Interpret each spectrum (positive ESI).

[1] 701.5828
69.0706:72 (C5H9+);73.0291:36;
81.0707:131 (C6H9+);83.0862:68 (C6H11+);
89.0605:70;95.0862:125 (C7H11+);
105.0705:74 (C8H9+);109.1021:36;
121.1018:42 (C9H13+);143.0164:38;
147.1174:73 (C11H15+);159.1174:205 (C12H15+);
161.1328:42 (C12H17+);303.2302:273 (C18H32NaO2+);
367.3377:67;399.3630:1000;
400.3666:187;701.5859:934 (C46H78NaO3+ precursor)
Ion formula probably C46H78NaO3+. Confidence 0.52. It comes off at 16.7 min.

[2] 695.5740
69.0707:20 (C5H9+);81.0708:37 (C6H9+);
88.1128:24;91.9333:26;
95.0863:45 (C7H11+);105.0706:22 (C8H9+);
109.1019:44 (C8H13+);133.1016:24 (C10H13+);
135.1173:34 (C10H15+);147.1170:46 (C11H15+);
159.1174:26 (C12H15+);161.1329:38 (C12H17+);
327.2300:182 (C20H32NaO2+);328.2337:27;
367.3363:35;369.3528:19;
399.3626:116;695.5750:1000 (C47H76NaO2+ precursor)
Tentatively the lipid CE 20:4 (C47H76O2, [M+Na]+). Confidence 0.62. It comes off at 16.7 min.

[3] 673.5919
67.0551:315 (C5H7+);69.0707:254 (C5H9+);
81.0707:982 (C6H9+);93.0704:376 (C7H9+);
95.0862:764 (C7H11+);105.0705:291 (C8H9+);
107.0861:347 (C8H11+);109.1017:468 (C8H13+);
119.0859:288 (C9H11+);121.1014:370 (C9H13+);
133.1017:291 (C10H13+);135.1172:306 (C10H15+);
147.1171:439 (C11H15+);149.1327:227 (C11H17+);
161.1327:269 (C12H17+);175.1483:235 (C13H19+);
369.3520:523 (C27H45+);673.5923:1000 (C47H77O2+ precursor)
Likely the lipid CE 20:4 (C47H76O2, [M+H]+). Confidence 0.84. It comes off at 16.7 min.

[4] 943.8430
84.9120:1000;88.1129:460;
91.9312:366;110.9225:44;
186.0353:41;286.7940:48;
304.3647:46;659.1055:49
Ion formula probably C59H111N2O6+. Another ion of the same compound would help confirm this. Much of the strong signal is not assigned to this ion. It comes off at 16.7 min.

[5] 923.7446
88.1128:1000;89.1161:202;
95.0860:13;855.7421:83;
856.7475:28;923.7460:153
The ion is C57H104KO6+. Another ion of the same compound would help confirm this. Much of the strong signal is not assigned to this ion. It comes off at 16.7 min.

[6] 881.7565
67.0552:66 (C5H7+);69.0707:99 (C5H9+);
71.0863:67 (C5H11+);81.0706:97 (C6H9+);
83.0864:70 (C6H11+);85.1018:48 (C6H13+);
91.9308:73;93.0705:37 (C7H9+);
95.0862:115 (C7H11+);97.1022:56 (C7H13+);
97.9750:40;109.1015:57 (C8H13+);
111.1175:33 (C8H15+);121.1014:55 (C9H13+);
577.5205:86;599.5023:70;
625.5203:52 (C39H70NaO4+);881.7584:1000 (C55H102NaO6+ precursor)
Ion C55H102NaO6+, likely [M+Na]+ of C55H102O6; structure open. Confidence 0.88. It comes off at 16.7 min.

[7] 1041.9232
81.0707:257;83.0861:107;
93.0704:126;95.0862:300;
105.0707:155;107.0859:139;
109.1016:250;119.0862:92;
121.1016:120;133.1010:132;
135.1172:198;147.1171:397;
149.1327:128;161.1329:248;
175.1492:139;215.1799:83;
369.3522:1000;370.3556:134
By mass alone: 135.1172 C10H15+, 121.1016 C9H13+, 119.0862 C9H11+, 109.1016 C8H13+, 107.0859 C8H11+, 105.0707 C8H9+, 95.0862 C7H11+, 93.0704 C7H9+, 83.0861 C6H11+, 81.0707 C6H9+. It comes off at 16.8 min.

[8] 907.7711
67.0551:87 (C5H7+);69.0708:76 (C5H9+);
74.0973:199;81.0706:120 (C6H9+);
83.0863:85 (C6H11+);95.0863:128 (C7H11+);
97.1020:47 (C7H13+);100.8658:41;
102.1284:37;109.1019:56 (C8H13+);
111.1176:36 (C8H15+);121.1015:48 (C9H13+);
603.5327:83 (C37H72NaO4+);604.5370:48;
605.5459:35;606.5491:45;
625.5186:72;907.7743:1000 (C57H104NaO6+ precursor)
The ion is C57H104NaO6+. Confidence 0.98. It comes off at 16.8 min.

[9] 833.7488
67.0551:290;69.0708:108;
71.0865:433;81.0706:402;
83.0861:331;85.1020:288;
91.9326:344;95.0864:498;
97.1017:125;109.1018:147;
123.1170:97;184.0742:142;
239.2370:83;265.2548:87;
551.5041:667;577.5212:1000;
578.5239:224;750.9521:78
By mass alone: 109.1018 C8H13+, 97.1017 C7H13+, 95.0864 C7H11+, 85.1020 C6H13+, 83.0861 C6H11+, 81.0706 C6H9+, 71.0865 C5H11+, 69.0708 C5H9+, 67.0551 C5H7+. It comes off at 16.8 min.

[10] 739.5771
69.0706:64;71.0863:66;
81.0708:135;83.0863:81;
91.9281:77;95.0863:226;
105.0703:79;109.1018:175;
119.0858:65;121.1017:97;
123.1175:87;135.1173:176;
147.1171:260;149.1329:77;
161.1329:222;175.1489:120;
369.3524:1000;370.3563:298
By mass alone: 135.1173 C10H15+, 123.1175 C9H15+, 121.1017 C9H13+, 109.1018 C8H13+, 105.0703 C8H9+, 95.0863 C7H11+, 83.0863 C6H11+, 81.0708 C6H9+, 71.0863 C5H11+, 69.0706 C5H9+. Tentative formulas, best first: C42H80N2O6P+ (score 0.12, explains 96%). It comes off at 16.8 min.

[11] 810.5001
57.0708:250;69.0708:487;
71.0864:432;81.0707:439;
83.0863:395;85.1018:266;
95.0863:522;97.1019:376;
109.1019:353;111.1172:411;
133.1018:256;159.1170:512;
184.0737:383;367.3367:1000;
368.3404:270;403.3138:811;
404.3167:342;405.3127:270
By mass alone: 133.1018 C10H13+, 111.1172 C8H15+, 109.1019 C8H13+, 97.1019 C7H13+, 95.0863 C7H11+, 85.1018 C6H13+, 83.0863 C6H11+, 81.0707 C6H9+, 71.0864 C5H11+, 69.0708 C5H9+, 57.0708 C4H9+. It comes off at 16.8 min.

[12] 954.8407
67.0551:718 (C5H7+);69.0457:265;
69.0708:502 (C5H9+);79.0551:352 (C6H7+);
81.0707:989 (C6H9+);83.0864:500 (C6H11+);
91.0551:276 (C7H7+);93.0706:429 (C7H9+);
95.0862:1000 (C7H11+);97.1020:312 (C7H13+);
109.1019:512 (C8H13+);121.1016:275 (C9H13+);
135.1172:303 (C10H15+);577.5176:301;
606.5550:379;655.5666:657 (C43H75O4+);
656.5696:254;657.5867:429 (C43H77O4+)
Ion formula probably C61H112NO6+. Confidence 0.81. It comes off at 16.8 min.

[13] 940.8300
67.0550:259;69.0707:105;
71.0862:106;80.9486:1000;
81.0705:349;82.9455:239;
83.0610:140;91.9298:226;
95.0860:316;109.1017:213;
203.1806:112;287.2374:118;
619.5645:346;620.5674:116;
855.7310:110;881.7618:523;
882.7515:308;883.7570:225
Ion formula probably C60H110NO6+. It comes off at 16.8 min.

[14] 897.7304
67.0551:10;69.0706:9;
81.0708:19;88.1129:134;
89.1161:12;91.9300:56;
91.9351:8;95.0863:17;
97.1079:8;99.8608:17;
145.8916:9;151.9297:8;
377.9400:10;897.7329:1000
Ion formula probably C55H102KO6+. Another ion of the same compound would help confirm this. It comes off at 16.9 min.

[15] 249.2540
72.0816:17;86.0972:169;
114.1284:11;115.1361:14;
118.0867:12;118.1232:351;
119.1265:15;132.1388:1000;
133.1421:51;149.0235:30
By mass alone: 132.1388 C7H18NO+, 118.1232 C6H16NO+. It comes off at 16.9 min.

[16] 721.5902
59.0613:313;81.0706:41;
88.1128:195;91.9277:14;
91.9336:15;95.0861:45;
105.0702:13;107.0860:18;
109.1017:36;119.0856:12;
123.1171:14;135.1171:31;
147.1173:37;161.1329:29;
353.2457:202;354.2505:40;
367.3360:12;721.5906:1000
Ion formula probably C49H78NaO2+. It comes off at 16.9 min.

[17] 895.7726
67.0550:61 (C5H7+);69.0708:49 (C5H9+);
71.0863:45 (C5H11+);81.0706:86 (C6H9+);
83.0864:70 (C6H11+);85.1021:27 (C6H13+);
88.1129:126;91.9304:52;
95.0863:115 (C7H11+);97.1021:49 (C7H13+);
109.1018:56 (C8H13+);111.1175:27 (C8H15+);
121.1016:49 (C9H13+);135.1176:32 (C10H15+);
591.5356:83;603.5383:39;
613.5184:62;895.7744:1000 (C56H104NaO6+ precursor)
Ion formula probably C56H104NaO6+. Class: Glycerolipids. Confidence 0.88. It comes off at 16.9 min.

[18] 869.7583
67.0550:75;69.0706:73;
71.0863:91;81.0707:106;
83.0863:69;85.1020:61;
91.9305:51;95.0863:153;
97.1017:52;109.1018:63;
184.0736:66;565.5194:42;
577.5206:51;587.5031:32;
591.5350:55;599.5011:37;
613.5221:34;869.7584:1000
By mass alone: 109.1018 C8H13+, 97.1017 C7H13+, 95.0863 C7H11+, 85.1020 C6H13+, 83.0863 C6H11+, 81.0707 C6H9+, 71.0863 C5H11+, 69.0706 C5H9+, 67.0550 C5H7+. It comes off at 16.9 min.

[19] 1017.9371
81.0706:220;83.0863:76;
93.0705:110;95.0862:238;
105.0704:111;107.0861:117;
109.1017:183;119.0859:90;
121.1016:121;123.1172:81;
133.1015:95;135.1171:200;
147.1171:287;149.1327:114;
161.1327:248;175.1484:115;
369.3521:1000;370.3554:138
By mass alone: 123.1172 C9H15+, 121.1016 C9H13+, 119.0859 C9H11+, 109.1017 C8H13+, 107.0861 C8H11+, 105.0704 C8H9+, 95.0862 C7H11+, 93.0705 C7H9+, 83.0863 C6H11+, 81.0706 C6H9+. It comes off at 16.9 min.

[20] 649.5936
67.0550:193 (C5H7+);69.0707:145 (C5H9+);
81.0707:1000 (C6H9+);83.0862:133 (C6H11+);
93.0706:235 (C7H9+);95.0862:458 (C7H11+);
107.0862:206 (C8H11+);109.1017:278 (C8H13+);
119.0860:161 (C9H11+);121.1017:200 (C9H13+);
135.1172:173 (C10H15+);147.1172:161 (C11H15+);
149.1328:129 (C11H17+);161.1327:128 (C12H17+);
361.3106:328 (C24H41O2+);369.3522:220 (C27H45+);
373.3108:211 (C25H41O2+);649.5936:516 (C45H77O2+ precursor)
Tentatively the lipid CE 18:2 (C45H76O2, [M+H]+). Confidence 0.54. It comes off at 16.9 min.

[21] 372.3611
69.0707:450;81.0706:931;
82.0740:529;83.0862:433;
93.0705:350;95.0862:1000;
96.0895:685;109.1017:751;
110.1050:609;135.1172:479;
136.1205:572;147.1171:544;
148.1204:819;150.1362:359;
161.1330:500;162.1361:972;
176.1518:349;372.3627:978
By mass alone: 109.1017 C8H13+, 95.0862 C7H11+, 93.0705 C7H9+, 83.0862 C6H11+, 81.0706 C6H9+, 69.0707 C5H9+. It comes off at 16.9 min.

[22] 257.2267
67.0550:70 (C5H7+);81.0707:152 (C6H9+);
93.0706:80 (C7H9+);95.0862:203 (C7H11+);
105.0705:77 (C8H9+);107.0862:95 (C8H11+);
109.1018:165 (C8H13+);119.0860:67 (C9H11+);
121.1016:113 (C9H13+);133.1015:90 (C10H13+);
135.1172:171 (C10H15+);147.1171:235 (C11H15+);
149.1328:127 (C11H17+);161.1328:243 (C12H17+);
175.1484:165 (C13H19+);198.1857:249;
201.1642:106 (C15H21+);257.2267:1000 (C19H29+ precursor)
The ion is C19H29+. Confidence 1.00. It comes off at 16.9 min.
Chance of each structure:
- Androstane-3,17-diol, CC12CCC3C(CCC4CC(O)CCC43C)C1CCC2O as [M+H-2H2O]+: 17%
- CC12CCCC1C1CC=C3CC(O)CCC3(C)C1CC2 as [M+H-H2O]+: 9%
- CC12CCCC=C1CCC1C2CCC2(C)C(O)CCC12 as [M+H-H2O]+: 9%
- none of these: 65%

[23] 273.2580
81.0707:296 (C6H9+);93.0705:154 (C7H9+);
95.0498:165;95.0862:400 (C7H11+);
105.0705:235 (C8H9+);107.0861:255 (C8H11+);
109.1017:289 (C8H13+);119.0860:209 (C9H11+);
121.1016:212 (C9H13+);133.1016:227 (C10H13+);
135.1171:158 (C10H15+);141.0007:345;
147.1171:311 (C11H15+);158.0273:342;
161.1328:277 (C12H17+);214.0902:140;
217.1956:141 (C16H25+);273.2580:1000 (C20H33+ precursor)
Ion formula probably C20H33+. Confidence 0.74. It comes off at 17.0 min.

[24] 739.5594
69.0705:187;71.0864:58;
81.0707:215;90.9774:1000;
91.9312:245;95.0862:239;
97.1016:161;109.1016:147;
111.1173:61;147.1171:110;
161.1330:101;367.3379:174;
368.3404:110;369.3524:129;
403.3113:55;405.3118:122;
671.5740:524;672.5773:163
By mass alone: 111.1173 C8H15+, 109.1016 C8H13+, 97.1016 C7H13+, 95.0862 C7H11+, 81.0707 C6H9+, 71.0864 C5H11+, 69.0705 C5H9+. It comes off at 17.0 min.

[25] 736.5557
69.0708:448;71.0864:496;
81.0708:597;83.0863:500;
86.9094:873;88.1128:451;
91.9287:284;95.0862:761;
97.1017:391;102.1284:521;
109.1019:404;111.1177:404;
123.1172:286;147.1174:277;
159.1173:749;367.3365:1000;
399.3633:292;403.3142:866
By mass alone: 147.1174 C11H15+, 123.1172 C9H15+, 111.1177 C8H15+, 109.1019 C8H13+, 102.1284 C6H16N+, 97.1017 C7H13+, 95.0862 C7H11+, 88.1128 C5H14N+, 83.0863 C6H11+, 81.0708 C6H9+, 71.0864 C5H11+, 69.0708 C5H9+. It comes off at 17.0 min.

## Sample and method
Sample origin: Homo sapiens
Acquired on: Q-Exactive
Preparation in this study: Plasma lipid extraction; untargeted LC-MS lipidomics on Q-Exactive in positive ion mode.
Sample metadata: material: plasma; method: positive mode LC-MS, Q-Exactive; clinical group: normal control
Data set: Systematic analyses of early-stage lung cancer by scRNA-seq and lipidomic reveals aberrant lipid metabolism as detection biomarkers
